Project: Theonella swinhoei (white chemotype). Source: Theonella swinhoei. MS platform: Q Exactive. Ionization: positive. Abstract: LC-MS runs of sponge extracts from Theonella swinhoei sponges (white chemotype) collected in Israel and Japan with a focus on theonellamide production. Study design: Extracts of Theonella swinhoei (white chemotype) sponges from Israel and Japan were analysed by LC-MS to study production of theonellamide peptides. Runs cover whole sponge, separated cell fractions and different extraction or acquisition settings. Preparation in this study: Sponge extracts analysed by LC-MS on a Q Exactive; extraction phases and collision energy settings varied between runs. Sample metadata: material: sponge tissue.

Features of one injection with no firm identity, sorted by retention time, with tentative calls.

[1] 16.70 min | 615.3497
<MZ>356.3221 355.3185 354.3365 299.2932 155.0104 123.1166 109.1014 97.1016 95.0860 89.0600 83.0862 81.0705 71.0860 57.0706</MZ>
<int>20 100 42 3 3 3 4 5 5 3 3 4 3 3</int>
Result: Small ions: 97.1016 C7H13+, 95.0860 C7H11+.

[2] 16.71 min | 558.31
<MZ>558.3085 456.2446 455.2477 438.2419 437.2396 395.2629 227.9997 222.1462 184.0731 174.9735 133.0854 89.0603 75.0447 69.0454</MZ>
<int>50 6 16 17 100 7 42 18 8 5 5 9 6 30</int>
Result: Small ions: 89.0603 C4H9O2+, 75.0447 C3H7O2+, 69.0454 C3H5N2+.

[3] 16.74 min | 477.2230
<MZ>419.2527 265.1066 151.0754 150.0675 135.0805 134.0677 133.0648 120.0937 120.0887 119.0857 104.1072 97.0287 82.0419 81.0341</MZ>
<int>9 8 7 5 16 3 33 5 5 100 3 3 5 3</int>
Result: Small ions: 135.0805 C9H11O+, 119.0857 C9H11+.

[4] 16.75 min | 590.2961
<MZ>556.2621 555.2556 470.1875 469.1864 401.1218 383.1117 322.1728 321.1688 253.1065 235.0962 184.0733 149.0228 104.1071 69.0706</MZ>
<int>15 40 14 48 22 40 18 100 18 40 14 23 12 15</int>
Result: Small ions: 104.1071 C5H14NO+, 69.0706 C5H9+.

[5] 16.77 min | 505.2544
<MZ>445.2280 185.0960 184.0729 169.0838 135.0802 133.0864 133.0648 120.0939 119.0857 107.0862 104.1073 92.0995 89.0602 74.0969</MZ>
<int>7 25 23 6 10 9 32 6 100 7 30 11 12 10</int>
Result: Small ions: 133.0864 C6H13O3+, 119.0857 C9H11+, 107.0862 C8H11+, 104.1073 C5H14NO+, 89.0602 C4H9O2+, 74.0969 C4H12N+. Commonly read as 104.1073 (choline), though other structures fit.

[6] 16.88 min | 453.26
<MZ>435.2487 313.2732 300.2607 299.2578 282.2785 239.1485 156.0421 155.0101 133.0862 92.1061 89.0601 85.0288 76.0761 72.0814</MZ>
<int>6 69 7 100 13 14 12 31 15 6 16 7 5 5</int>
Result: Small ions: 133.0862 C6H13O3+, 89.0601 C4H9O2+, 85.0288 C4H5O2+, 72.0814 C4H10N+. Commonly read as 133.0862 (polyethylene glycol unit), 89.0601 (polyethylene glycol unit), though other structures fit.

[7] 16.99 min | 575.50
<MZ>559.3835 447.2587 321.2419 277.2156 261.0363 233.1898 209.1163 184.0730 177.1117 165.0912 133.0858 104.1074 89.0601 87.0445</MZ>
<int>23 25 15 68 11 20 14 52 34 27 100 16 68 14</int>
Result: Small ions: 104.1074 C5H14NO+, 89.0601 C4H9O2+, 87.0445 C4H7O2+. Commonly read as 104.1074 (choline), 89.0601 (polyethylene glycol unit), though other structures fit.

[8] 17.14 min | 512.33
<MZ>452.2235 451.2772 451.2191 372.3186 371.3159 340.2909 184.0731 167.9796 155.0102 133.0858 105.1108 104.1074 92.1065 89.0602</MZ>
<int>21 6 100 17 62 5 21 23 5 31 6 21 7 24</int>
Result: Small ions: 104.1074 C5H14NO+, 89.0602 C4H9O2+. Commonly read as 104.1074 (choline), 89.0602 (polyethylene glycol unit), though other structures fit.

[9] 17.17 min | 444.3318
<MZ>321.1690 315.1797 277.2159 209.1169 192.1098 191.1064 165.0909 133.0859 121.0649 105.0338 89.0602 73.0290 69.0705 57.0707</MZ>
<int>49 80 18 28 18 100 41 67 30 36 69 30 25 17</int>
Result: Small ions: 133.0859 C6H13O3+, 121.0649 C8H9O+, 89.0602 C4H9O2+, 73.0290 C3H5O2+, 69.0705 C5H9+. Commonly read as 133.0859 (polyethylene glycol unit), 89.0602 (polyethylene glycol unit), though other structures fit.

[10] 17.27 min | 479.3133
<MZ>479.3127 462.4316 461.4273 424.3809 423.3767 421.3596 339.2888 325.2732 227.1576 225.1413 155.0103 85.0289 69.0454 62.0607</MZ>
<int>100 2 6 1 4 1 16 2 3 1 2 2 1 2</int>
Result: Small ions: 85.0289 C4H5O2+, 69.0454 C3H5N2+, 62.0607 C2H8NO+.

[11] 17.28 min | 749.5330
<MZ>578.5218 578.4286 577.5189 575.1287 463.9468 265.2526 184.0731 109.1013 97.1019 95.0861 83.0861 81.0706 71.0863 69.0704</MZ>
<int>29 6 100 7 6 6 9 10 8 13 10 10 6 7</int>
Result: Small ions: 109.1013 C8H13+, 97.1019 C7H13+, 95.0861 C7H11+, 83.0861 C6H11+, 81.0706 C6H9+, 71.0863 C5H11+, 69.0704 C5H9+.

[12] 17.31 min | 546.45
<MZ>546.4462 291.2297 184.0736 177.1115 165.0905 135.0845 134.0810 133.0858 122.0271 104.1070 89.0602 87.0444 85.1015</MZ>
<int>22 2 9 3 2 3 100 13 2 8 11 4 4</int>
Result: Small ions: 134.0810 C5H12NO3+, 104.1070 C5H14NO+, 89.0602 C4H9O2+.

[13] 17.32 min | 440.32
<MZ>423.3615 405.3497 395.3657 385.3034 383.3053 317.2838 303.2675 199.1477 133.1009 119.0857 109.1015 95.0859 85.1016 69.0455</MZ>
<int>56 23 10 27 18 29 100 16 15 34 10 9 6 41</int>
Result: Small ions: 119.0857 C9H11+, 109.1015 C8H13+, 95.0859 C7H11+, 85.1016 C6H13+, 69.0455 C3H5N2+.

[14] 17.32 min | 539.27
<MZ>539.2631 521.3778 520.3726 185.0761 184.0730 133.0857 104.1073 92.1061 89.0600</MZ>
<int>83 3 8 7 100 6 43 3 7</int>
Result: Small ions: 104.1073 C5H14NO+, 89.0600 C4H9O2+. Commonly read as 104.1073 (choline), though other structures fit.

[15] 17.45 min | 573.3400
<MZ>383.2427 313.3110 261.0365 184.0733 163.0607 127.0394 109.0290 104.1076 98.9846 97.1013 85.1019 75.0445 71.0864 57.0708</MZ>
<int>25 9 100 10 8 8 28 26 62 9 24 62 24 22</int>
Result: Small ions: 163.0607 C6H11O5+, 127.0394 C6H7O3+, 109.0290 C6H5O2+, 104.1076 C5H14NO+, 97.1013 C7H13+, 85.1019 C6H13+, 75.0445 C3H7O2+. Commonly read as 104.1076 (choline), though other structures fit.
